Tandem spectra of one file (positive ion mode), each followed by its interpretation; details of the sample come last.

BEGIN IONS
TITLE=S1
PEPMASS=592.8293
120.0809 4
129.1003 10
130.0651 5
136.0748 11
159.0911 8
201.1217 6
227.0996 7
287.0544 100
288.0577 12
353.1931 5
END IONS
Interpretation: By mass alone: 159.0911 C10H11N2+, 130.0651 C9H8N+. Elutes at 5.2 min.

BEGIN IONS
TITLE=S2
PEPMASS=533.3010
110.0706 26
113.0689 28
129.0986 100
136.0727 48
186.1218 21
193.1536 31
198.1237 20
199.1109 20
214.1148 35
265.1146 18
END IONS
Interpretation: By mass alone: 110.0706 C5H8N3+. Elutes at 5.0 min.

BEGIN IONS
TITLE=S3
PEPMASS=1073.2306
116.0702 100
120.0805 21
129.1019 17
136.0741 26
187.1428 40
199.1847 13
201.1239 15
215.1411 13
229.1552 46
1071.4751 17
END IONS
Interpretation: By mass alone: 116.0702 C5H10NO2+. Elutes at 6.8 min.

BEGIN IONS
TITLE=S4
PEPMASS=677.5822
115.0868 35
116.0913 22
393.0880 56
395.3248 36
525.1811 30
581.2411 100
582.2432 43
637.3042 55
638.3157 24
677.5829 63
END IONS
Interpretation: By mass alone: 115.0868 C5H11N2O+. Elutes at 11.1 min.

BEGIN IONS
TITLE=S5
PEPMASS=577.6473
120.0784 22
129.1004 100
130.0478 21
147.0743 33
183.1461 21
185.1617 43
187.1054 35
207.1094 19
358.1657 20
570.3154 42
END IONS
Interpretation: Unknown. Elutes at 5.0 min.

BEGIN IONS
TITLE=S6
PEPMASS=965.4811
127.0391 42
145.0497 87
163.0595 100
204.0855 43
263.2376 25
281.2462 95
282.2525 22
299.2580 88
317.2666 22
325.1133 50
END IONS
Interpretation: No annotation. Elutes at 6.4 min.

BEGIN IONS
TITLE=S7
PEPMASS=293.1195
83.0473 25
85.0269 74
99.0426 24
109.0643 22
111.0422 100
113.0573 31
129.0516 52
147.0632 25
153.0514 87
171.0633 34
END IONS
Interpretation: Not annotated. Elutes at 5.8 min.

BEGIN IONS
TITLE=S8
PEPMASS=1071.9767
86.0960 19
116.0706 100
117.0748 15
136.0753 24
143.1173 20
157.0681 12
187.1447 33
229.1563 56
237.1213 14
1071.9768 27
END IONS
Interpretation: By mass alone: 116.0706 C5H10NO2+, 86.0960 C5H12N+. Elutes at 6.6 min.

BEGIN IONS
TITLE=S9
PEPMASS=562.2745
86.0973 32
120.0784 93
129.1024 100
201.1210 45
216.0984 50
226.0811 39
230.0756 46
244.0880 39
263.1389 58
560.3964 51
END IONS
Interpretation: By mass alone: 86.0973 C5H12N+. Elutes at 5.5 min.

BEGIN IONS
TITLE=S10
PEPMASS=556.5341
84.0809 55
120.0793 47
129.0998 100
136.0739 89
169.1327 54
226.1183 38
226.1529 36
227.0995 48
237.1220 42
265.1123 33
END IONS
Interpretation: By mass alone: 84.0809 C5H10N+. Elutes at 5.0 min.

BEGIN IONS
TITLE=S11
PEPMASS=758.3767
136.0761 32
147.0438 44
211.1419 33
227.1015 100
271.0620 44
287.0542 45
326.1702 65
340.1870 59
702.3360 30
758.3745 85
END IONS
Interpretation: By mass alone: 136.0761 C8H10NO+. Elutes at 4.9 min.

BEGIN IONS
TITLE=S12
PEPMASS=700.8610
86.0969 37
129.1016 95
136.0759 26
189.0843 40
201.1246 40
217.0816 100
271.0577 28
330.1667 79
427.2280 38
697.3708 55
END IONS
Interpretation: By mass alone: 136.0759 C8H10NO+, 86.0969 C5H12N+. Elutes at 4.9 min.

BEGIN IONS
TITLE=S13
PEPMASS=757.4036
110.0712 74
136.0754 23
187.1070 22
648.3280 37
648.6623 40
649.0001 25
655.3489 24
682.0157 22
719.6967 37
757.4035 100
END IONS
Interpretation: No annotation. Elutes at 5.9 min.

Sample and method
Source: Solanum tuberosum
Mass spectrometer: maXis Impact
Preparation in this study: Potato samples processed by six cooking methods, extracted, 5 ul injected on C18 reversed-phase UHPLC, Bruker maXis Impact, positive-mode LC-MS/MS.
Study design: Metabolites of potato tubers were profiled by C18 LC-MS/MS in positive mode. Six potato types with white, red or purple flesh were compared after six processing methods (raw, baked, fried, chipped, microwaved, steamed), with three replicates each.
Sample: strain: All Red; method: C18 reversed-phase, positive polarity, maXis Impact; treatment: Steamed; material: potato tuber; flesh color: Red
Study: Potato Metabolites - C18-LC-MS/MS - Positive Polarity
